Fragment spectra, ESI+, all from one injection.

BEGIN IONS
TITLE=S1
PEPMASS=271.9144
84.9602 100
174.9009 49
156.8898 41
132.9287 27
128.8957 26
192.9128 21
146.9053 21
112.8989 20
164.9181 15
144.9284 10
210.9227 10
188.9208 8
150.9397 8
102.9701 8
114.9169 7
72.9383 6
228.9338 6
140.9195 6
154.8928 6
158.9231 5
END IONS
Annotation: Likely inorganic or metal-containing ion. Eluted at 805 s.

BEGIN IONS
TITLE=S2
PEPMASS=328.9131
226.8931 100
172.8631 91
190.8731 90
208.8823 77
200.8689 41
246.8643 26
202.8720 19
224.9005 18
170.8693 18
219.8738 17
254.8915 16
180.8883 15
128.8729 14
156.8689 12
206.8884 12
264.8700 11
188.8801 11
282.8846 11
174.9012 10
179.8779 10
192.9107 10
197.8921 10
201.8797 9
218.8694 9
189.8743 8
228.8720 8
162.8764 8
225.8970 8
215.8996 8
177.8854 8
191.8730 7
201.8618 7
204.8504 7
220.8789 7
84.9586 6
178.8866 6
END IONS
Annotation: Likely inorganic or metal-containing ion. Eluted at 808 s.

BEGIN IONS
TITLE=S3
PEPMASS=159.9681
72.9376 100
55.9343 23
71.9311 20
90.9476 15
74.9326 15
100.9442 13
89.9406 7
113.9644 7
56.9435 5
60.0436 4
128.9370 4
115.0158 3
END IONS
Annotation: Likely inorganic or metal-containing ion. Eluted at 808 s.

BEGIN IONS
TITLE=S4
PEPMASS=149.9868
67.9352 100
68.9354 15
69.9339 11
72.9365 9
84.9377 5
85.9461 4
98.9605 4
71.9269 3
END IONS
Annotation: Likely inorganic or metal-containing ion. Eluted at 810 s.

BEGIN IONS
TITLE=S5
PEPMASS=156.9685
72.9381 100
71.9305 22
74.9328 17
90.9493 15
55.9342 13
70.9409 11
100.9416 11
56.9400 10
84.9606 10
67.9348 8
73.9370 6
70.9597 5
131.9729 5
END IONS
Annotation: Likely inorganic or metal-containing ion. Eluted at 812 s.

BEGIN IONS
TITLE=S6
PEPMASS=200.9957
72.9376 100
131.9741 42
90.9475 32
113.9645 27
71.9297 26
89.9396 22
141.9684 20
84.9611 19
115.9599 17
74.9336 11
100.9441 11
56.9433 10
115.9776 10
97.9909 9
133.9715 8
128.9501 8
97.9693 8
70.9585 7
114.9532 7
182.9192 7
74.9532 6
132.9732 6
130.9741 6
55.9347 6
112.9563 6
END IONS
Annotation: Likely inorganic or metal-containing ion. Eluted at 812 s.

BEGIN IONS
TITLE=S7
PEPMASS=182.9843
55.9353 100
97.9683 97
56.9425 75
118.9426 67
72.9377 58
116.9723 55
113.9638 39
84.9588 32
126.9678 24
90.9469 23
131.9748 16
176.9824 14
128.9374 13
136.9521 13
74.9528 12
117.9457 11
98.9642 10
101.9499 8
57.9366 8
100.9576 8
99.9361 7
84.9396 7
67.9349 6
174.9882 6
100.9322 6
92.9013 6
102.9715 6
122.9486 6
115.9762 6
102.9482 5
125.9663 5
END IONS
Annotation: Likely inorganic or metal-containing ion. Eluted at 814 s.

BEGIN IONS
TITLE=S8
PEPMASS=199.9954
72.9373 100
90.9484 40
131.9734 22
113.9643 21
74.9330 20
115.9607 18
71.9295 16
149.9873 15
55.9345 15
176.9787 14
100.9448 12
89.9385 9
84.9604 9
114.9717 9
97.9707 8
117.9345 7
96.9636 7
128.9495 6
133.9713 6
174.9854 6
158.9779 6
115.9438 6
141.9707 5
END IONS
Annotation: Likely inorganic or metal-containing ion. Eluted at 817 s.

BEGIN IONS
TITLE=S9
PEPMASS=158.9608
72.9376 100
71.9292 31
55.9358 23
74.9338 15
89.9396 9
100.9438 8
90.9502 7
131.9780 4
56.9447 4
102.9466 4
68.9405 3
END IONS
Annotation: Likely inorganic or metal-containing ion. Eluted at 819 s.

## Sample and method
Species: Homo sapiens
Acquired on: maXis
Clinical group: Crohn's disease
Material: feces
Study: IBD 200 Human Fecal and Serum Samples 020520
